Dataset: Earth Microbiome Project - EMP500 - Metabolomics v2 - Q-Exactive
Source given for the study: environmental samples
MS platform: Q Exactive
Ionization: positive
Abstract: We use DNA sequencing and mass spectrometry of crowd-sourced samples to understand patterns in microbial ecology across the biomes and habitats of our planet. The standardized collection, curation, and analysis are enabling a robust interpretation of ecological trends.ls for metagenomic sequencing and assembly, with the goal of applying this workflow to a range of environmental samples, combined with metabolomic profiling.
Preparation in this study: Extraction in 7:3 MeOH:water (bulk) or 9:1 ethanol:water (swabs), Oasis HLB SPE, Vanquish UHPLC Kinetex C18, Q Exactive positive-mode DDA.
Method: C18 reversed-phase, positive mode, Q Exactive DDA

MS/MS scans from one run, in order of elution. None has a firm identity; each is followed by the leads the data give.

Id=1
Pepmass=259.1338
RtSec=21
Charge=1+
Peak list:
72.0812 19 C4H10N+ loss of C5H9N5OS / 101.0168 53 C3H5N2S+ loss of C6H14N4O / 114.1026 52 C5H12N3+ loss of C4H7N3OS /
166.0974 32 C8H12N3O+ loss of CH7N3S / 200.0849 16 C8H14N3OS+ loss of CH5N3 / 225.0804 12 /
225.1458 76 C9H17N6O+ loss of H2S / 235.9741 7 / 242.1070 18 C9H16N5OS+ loss of NH3 /
259.1336 100 C9H19N6OS+ (precursor)
Ion C9H19N6OS+, likely [M+H]+ of C9H18N6OS; structure open. Likely class: Carboxylic acids and derivatives. (p = 0.80)

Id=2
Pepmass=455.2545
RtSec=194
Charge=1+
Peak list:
73.0337 7 / 84.0808 7 C5H10N+ / 86.0963 9 C5H12N+ /
94.0653 15 C6H8N+ / 123.0438 27 C7H7O2+ / 130.0871 9 C6H12NO2+ /
137.0600 19 C8H9O2+ / 149.0603 17 C9H9O2+ / 382.1385 7 /
455.2538 100 C26H35N2O5+ (precursor)
Tentative composition C26H35N2O5+. (p = 0.76)

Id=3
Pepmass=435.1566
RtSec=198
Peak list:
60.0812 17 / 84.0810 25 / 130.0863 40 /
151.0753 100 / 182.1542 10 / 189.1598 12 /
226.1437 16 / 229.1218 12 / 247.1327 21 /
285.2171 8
By mass alone: 130.0863 C6H12NO2+, 84.0810 C5H10N+, 60.0812 C3H10N+.

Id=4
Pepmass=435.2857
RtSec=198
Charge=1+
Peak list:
84.0809 6 C5H10N+ / 130.0861 10 C6H12NO2+ / 151.0754 28 C9H11O2+ /
182.1544 4 C11H20NO+ / 189.1594 3 C9H21N2O2+ / 226.1440 4 C12H20NO3+ /
229.1220 4 C15H17O2+ / 247.1332 6 C15H19O3+ loss of C9H20N2O2 / 285.2159 3 /
435.2860 100 C24H39N2O5+ (precursor)
Ion C24H39N2O5+, likely [M+H]+ of C24H38N2O5; structure open. (p = 0.77)

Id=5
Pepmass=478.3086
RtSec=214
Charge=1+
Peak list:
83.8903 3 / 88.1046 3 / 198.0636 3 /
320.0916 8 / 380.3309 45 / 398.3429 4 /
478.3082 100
Tentative formulas, best first: C27H45NO4P+ (score 0.13, explains 52%). Precursor loses H3PO4 to 380.3309.

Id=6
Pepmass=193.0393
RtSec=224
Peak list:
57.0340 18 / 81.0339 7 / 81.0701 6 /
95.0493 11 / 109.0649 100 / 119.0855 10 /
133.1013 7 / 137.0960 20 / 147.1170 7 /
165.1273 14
By mass alone: 81.0339 C5H5O+.

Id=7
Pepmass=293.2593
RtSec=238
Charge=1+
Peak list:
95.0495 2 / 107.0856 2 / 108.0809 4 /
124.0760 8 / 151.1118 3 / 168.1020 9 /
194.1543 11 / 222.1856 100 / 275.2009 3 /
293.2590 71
Tentative formulas, best first: C18H33N2O+ (score 0.49, explains 80%). By mass alone: 124.0760 C7H10NO+.

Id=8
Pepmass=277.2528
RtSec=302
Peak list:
67.0546 46 C5H7+ / 81.0701 84 C6H9+ loss of C13H24O / 93.0700 52 C7H9+ loss of C12H24O /
95.0856 70 C7H11+ loss of C12H22O / 107.0857 42 C8H11+ loss of C11H22O / 109.1013 35 C8H13+ loss of C11H20O /
121.1013 63 / 135.1169 55 / 137.0598 100 /
149.1327 31 C11H17+ loss of C8H16O
The ion is C19H33O+. (p = 1.00).
Structure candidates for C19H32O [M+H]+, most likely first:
5alpha-Androstan-3beta-ol, CC12CCCC1C1CCC3CC(O)CCC3(C)C1CC2 (0.11)
none of these (0.89)

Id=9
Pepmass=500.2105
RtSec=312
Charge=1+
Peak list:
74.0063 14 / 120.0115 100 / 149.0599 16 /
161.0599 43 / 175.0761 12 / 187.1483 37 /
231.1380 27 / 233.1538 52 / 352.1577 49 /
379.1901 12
Tentative formulas, best first: C27H34NO6S+ (score 0.77, explains 84%). The first would be C27H33NO6S as [M+H]+. Assuming C27H34NO6S+: assigned ions: 379.1901 C24H27O4+, 352.1577 C18H26NO4S+, 233.1538 C15H21O2+, 231.1380 C15H19O2+, 187.1483 C14H19+, 175.0761 C11H11O2+, 161.0599 C10H9O2+, 149.0599 C9H9O2+, 120.0115 C3H6NO2S+, 74.0063 C2H4NS+.

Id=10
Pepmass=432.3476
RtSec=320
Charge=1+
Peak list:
95.0854 2 C7H11+ / 126.1278 4 C8H16N+ / 140.1070 8 C8H14NO+ /
147.1166 4 C11H15+ / 161.1325 3 C12H17+ / 173.1322 2 C13H17+ /
255.2110 12 C19H27+ loss of C8H19NO3 / 273.2217 8 C19H29O+ loss of C8H17NO2 / 414.3394 17 /
432.3476 100 C27H46NO3+ (precursor)
Ion C27H46NO3+, likely [M+H]+ of C27H45NO3; structure open. Likely class: Steroids and steroid derivatives. (p = 0.91).
Structure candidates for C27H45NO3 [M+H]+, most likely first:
CC1CNC2(OC3CC4C5CCC6CC(O)CCC6(C)C5CCC4(C)C3C2C)C(O)C1 (0.10)
none of these (0.90)

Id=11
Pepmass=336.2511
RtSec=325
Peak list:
63.8854 2 / 109.1016 2 C8H13+ / 161.9530 2 /
194.1153 17 C9H17NNaO2+ loss of C9H18O / 208.1303 6 C10H19NNaO2+ loss of C8H16O / 277.3129 3 /
315.7254 3 / 318.2120 9 / 318.2473 3 /
336.2533 100 C18H35NNaO3+ (precursor)
Ion C18H35NNaO3+, likely [M+Na]+ of C18H35NO3; structure open. (p = 0.70).
Structure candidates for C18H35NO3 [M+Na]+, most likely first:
N-palmitoylglycine, CCCCCCCCCCCCCCCC(=O)NCC(=O)O (0.29)
none of these (0.71)

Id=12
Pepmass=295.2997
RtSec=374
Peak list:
57.0704 44 C4H9+ / 67.0546 40 C5H7+ / 69.0703 27 C5H9+ /
81.0701 58 C6H9+ / 95.0856 60 C7H11+ / 109.1013 38 C8H13+ loss of C12H26O /
121.1012 30 / 127.1118 31 C8H15O+ loss of C12H24 / 135.1169 33 /
277.2164 100
Tentative composition C20H39O+. This spectrum alone may not be enough to confirm it. (p = 0.69)

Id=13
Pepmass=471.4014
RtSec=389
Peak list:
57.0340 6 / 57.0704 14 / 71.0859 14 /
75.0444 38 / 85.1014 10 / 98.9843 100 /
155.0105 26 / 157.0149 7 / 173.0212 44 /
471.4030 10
Tentative composition C23H55N2O7+. This ion alone may not settle the call. Much of the strong signal is not assigned to this ion.

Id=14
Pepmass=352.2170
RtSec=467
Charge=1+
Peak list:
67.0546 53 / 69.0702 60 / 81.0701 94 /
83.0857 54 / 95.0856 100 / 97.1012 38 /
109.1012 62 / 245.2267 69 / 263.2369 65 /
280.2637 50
By mass alone: 109.1012 C8H13+, 97.1012 C7H13+, 95.0856 C7H11+, 83.0857 C6H11+, 81.0701 C6H9+, 69.0702 C5H9+, 67.0546 C5H7+.

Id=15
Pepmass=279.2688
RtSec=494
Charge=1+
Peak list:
67.0547 54 C5H7+ / 69.0703 73 C5H9+ / 81.0701 75 C6H9+ loss of C13H26O /
83.0857 67 C6H11+ loss of C13H24O / 95.0857 89 C7H11+ loss of C12H24O / 97.1013 55 C7H13+ loss of C12H22O /
109.1014 58 C8H13+ loss of C11H22O / 135.1169 37 / 261.2581 38 C19H33+ loss of H2O /
279.2685 100 C19H35O+ (precursor)
The ion is C19H35O+. (p = 1.00)

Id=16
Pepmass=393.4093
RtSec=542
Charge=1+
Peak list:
57.0704 28 C4H9+ / 69.0704 35 C5H9+ / 81.0701 73 C6H9+ /
83.0858 86 C6H11+ / 95.0856 100 C7H11+ / 97.1012 64 C7H13+ /
109.1017 55 C8H13+ / 258.7593 34 / 324.9800 33 /
337.3693 32
Tentative composition C27H53O+. (p = 0.71).
Structure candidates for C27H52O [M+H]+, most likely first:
CCCCCCCCCCCCCCCCCCCCCCCC=CC(C)=O (in silico) (0.08)
C=CCC(=O)CCCCCCCCCCCCCCCCCCCCCCC (in silico) (0.03)
none of these (0.89)
